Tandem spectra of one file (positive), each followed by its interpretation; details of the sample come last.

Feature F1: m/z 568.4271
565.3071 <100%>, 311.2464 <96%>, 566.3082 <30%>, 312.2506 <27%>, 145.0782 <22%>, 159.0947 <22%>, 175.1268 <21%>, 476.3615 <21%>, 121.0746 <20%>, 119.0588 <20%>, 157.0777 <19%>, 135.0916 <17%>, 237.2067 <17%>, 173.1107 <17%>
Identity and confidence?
By mass alone: 135.0916 C8H11N2+. Formula: undetermined. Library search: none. RT = 369 s

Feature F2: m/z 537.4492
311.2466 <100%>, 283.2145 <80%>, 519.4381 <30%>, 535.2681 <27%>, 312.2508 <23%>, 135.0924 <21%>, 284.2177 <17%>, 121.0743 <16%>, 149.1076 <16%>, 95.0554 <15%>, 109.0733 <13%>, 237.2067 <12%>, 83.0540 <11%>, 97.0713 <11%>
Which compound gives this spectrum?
Neutral losses: H2O to 519.4381. By mass alone: 149.1076 C9H13N2+. Formula: undetermined. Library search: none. RT = 383 s

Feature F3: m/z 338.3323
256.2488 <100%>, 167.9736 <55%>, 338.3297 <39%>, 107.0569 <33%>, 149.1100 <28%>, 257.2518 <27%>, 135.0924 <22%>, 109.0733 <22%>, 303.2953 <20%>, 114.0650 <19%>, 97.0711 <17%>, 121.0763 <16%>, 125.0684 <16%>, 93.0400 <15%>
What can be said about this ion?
Neutral losses: H2O + NH3 to 303.2953. By mass alone: 121.0763 C7H9N2+. Formula: undetermined. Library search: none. RT = 391 s

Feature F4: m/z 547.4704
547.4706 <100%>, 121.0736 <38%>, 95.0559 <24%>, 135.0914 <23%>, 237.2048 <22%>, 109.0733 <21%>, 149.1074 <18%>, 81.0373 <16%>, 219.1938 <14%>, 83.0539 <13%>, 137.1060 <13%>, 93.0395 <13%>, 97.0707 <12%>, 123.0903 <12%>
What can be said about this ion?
By mass alone: 149.1074 C9H13N2+, 135.0914 C8H11N2+. Formula: undetermined. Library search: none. RT = 410 s

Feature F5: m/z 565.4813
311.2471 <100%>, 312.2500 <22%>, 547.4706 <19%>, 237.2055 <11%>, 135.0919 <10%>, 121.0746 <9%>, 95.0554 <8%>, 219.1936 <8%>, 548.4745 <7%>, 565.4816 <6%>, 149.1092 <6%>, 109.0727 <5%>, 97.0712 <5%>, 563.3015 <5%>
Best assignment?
Neutral losses: H2O to 547.4706. By mass alone: 135.0919 C8H11N2+. Formula: undetermined. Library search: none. RT = 414 s

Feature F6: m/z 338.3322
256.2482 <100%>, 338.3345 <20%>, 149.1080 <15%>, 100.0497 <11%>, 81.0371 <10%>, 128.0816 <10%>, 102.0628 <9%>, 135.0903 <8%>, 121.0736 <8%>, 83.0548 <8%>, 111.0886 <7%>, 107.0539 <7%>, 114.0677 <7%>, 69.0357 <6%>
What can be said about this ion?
By mass alone: 128.0816 C5H10N3O+. Formula: undetermined. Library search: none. RT = 424 s

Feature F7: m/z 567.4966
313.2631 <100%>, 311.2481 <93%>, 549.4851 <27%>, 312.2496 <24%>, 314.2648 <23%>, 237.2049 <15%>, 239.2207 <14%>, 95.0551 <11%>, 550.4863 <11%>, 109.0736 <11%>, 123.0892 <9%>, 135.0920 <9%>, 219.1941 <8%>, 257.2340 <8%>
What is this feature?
Neutral losses: H2O to 549.4851. By mass alone: 135.0920 C8H11N2+. Formula: undetermined. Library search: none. RT = 435 s

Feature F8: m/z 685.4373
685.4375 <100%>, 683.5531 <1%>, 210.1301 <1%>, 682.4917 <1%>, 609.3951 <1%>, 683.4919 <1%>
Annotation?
Tentative composition C42H63NaO4P+. Another ion of the same compound would help confirm this. RT = 475 s

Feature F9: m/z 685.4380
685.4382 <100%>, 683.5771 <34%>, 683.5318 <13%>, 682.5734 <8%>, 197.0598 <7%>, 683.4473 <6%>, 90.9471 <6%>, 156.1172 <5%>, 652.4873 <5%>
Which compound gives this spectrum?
Tentative composition C42H63NaO4P+. Another ion of the same compound would help confirm this. RT = 510 s

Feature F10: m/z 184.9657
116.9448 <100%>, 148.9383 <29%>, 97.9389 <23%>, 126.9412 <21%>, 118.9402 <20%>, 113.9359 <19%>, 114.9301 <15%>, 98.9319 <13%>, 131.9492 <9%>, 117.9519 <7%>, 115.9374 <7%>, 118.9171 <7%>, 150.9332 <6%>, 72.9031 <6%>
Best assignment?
Reads as inorganic or metal-containing ion. RT = 590 s

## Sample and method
Organism: Moorena bouillonii
Instrument: impact HD
Latitude and longitude as deposited: 5.90 N, 162.12 W
Setting: Palmyra Atoll
Shrimp association: shrimp
Extract: dichloromethane-methanol (2:1)
Material: cyanobacterial biomass
Project: Moorena bouillonii extracts
